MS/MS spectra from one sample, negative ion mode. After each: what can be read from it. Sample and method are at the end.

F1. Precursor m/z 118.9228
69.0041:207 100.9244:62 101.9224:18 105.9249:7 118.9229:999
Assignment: Reads as inorganic or metal-containing ion. This scan alone may not settle the call. (p = 0.78). It comes off at 19.3 min. Collision energy 21.5.

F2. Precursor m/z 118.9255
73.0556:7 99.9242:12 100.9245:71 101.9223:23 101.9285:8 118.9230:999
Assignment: Reads as inorganic or metal-containing ion. (p = 0.80). It comes off at 19.3 min. Collision energy 21.5.

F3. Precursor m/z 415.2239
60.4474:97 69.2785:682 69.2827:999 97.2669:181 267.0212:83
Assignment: Ion formula probably C23H31N2O5-. This ion alone may not settle the call. Much of the strong signal is not assigned to this ion. It comes off at 19.3 min. Collision energy 21.5.

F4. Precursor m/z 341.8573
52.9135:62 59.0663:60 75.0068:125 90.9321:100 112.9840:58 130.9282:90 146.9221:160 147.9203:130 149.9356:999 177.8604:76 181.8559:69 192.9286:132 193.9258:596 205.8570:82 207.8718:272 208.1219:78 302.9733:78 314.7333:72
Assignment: Reads as inorganic or metal-containing ion. (p = 0.80). It comes off at 19.3 min. Collision energy 21.5.

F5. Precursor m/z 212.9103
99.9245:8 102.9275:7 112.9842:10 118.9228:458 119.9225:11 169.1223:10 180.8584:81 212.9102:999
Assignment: Reads as inorganic or metal-containing ion. (p = 0.80). It comes off at 19.4 min. Collision energy 21.5.

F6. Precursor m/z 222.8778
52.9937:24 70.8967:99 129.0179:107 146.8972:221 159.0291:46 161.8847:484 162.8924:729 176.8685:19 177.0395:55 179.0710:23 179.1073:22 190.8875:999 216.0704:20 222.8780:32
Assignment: Reads as inorganic or metal-containing ion. (p = 0.80). It comes off at 19.4 min. Collision energy 21.5.

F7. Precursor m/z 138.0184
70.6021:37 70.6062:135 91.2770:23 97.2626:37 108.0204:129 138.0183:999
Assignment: Reads as inorganic or metal-containing ion. This scan alone may not settle the call. (p = 0.78). It comes off at 19.4 min. Collision energy 21.5.

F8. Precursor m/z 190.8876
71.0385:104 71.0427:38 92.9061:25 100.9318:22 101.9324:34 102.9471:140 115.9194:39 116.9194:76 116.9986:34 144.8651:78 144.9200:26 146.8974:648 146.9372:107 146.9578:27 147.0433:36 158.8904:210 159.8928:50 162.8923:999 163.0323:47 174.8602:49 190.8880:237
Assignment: Reads as inorganic or metal-containing ion. (p = 0.80). It comes off at 19.4 min. Collision energy 21.5.

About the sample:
Organism or sample type: Solanum lycopersicum
Instrument: Thermo Q Exactive Plus Orbitrap
Strain: Moneymaker
Extract: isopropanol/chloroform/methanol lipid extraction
Treatment: hypoxia (48 h waterlogging)
Material: roots
Method: C30 reversed phase, negative mode
Data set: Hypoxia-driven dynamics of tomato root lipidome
